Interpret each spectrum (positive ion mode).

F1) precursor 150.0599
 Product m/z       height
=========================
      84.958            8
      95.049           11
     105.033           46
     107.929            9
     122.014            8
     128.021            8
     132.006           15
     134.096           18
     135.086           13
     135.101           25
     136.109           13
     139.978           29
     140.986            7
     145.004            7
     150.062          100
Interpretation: No confident match or formula. Eluted at 12.0 min.

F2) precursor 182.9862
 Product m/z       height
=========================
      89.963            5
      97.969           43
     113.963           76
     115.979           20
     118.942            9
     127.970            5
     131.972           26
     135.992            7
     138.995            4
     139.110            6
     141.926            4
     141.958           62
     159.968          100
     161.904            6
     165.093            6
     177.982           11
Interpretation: Likely inorganic or metal-containing ion. (p = 0.80). Eluted at 12.0 min.

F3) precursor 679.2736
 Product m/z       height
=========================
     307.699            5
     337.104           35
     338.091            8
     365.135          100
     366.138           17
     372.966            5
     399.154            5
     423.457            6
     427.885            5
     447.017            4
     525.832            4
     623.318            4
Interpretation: Best ion formula, uncertain: C35H44NaO12+. A better scan would help confirm this. (p = 0.73). Eluted at 12.3 min.

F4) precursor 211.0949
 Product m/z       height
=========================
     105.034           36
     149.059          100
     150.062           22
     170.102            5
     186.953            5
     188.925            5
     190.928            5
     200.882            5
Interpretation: Best ion formula, uncertain: C9H16NaO4+. A better scan would help confirm this. Eluted at 12.4 min.

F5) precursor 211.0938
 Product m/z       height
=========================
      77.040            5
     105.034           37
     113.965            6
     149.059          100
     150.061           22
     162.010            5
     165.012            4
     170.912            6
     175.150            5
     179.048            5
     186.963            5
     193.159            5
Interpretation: Best ion formula, uncertain: C9H16NaO4+. The call may need more than this one scan. Eluted at 12.9 min.

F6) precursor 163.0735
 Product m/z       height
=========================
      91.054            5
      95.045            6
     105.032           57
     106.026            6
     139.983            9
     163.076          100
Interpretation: Low-mass fragments fit 91.054 C7H7+. Eluted at 13.0 min.

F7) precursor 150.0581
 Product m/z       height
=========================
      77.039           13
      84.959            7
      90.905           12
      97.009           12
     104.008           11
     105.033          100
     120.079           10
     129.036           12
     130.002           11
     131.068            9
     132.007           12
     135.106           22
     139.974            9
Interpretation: Best ion formula, uncertain: C5H12NO2S+. Eluted at 12.6 min.

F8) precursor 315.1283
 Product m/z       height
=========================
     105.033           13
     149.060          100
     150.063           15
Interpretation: Tentative formulas, best first: C11H23O10+ 0.40. Eluted at 12.6 min.

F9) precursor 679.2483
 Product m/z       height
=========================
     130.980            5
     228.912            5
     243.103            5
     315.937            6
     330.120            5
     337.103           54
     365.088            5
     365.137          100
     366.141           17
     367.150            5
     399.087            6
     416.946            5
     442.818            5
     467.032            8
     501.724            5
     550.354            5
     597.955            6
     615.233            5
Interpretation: Best ion formula, uncertain: C35H35N8O5S+. A better scan would help confirm this. (p = 0.75). Eluted at 12.2 min.
Possible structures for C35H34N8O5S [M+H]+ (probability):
- [C-]#[N+]C(=Cc1cc2c(s1)-c1ccc(N(C)CCOC(=O)NCc3ccc(COc4nc(N)nc5nc[nH]c45)cc3)cc1C2(C)C)C(=O)OC 0.24
- COC(=O)C(C#N)=Cc1cc2c(s1)-c1ccc(N(C)CCOC(=O)NCc3ccc(COc4nc(N)nc5nc[nH]c45)cc3)cc1C2(C)C 0.13
- something else 0.63

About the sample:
Sample origin: Homo sapiens
Instrument: maXis
Material: feces
Title: Danone fermentation study
Accession: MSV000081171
